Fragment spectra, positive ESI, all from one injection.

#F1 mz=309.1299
mz:55.054 y:1 ann:C4H7+
mz:57.070 y:1 ann:C4H9+
mz:59.049 y:1 ann:C3H7O+
mz:69.070 y:1 ann:C5H9+
mz:71.085 y:1 ann:C5H11+
mz:81.070 y:1 ann:C6H9+
mz:83.085 y:1 ann:C6H11+
mz:95.085 y:1 ann:C7H11+
mz:98.060 y:1
mz:168.078 y:1 ann:C9H12O3+•
mz:193.122 y:1 ann:C12H17O2+
mz:207.064 y:1 ann:C11H11O4+
mz:231.065 y:1
mz:265.106 y:3
mz:291.194 y:1
mz:309.130 y:100 ann:C14H22NaO6+ precursor
Call: Tentative composition C14H22NaO6+. A better scan would help confirm this. Observed at 8.7 min.

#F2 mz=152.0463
mz:69.993 y:1
mz:78.999 y:4
mz:88.004 y:35
mz:89.002 y:9
mz:97.009 y:16
mz:98.007 y:4
mz:100.014 y:6
mz:110.060 y:6
mz:111.020 y:100 ann:C4H8KO+ (C2H3N lost)
mz:112.017 y:26
mz:115.964 y:8
mz:116.972 y:1
mz:117.959 y:2
mz:120.025 y:2
mz:132.035 y:1
mz:133.974 y:5
mz:135.970 y:1
mz:138.980 y:5
mz:139.988 y:2
mz:140.975 y:1
Call: Tentative composition C6H11KNO+. Another ion of the same compound would help confirm this. Observed at 8.8 min.

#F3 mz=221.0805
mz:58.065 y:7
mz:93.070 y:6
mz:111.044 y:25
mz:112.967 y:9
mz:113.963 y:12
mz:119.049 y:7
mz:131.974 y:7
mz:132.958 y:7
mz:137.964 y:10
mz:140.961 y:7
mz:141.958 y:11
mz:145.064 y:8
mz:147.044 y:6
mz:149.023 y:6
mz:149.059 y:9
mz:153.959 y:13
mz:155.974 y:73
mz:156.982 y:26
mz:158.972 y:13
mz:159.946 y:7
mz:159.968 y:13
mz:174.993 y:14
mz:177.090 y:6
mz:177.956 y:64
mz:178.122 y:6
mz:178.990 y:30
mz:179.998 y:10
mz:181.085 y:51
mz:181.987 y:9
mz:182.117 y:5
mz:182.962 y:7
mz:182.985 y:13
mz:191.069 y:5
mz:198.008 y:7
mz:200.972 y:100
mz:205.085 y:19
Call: Composition C12H13O4+; not identified further. A better scan would help confirm this. Some main peaks are unassigned, so the spectrum may be mixed. Observed at 8.8 min.

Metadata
Instrument: Q Exactive
Sample: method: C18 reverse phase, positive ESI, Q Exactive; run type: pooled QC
Study: Chemical and Genetic Fungal Diversity
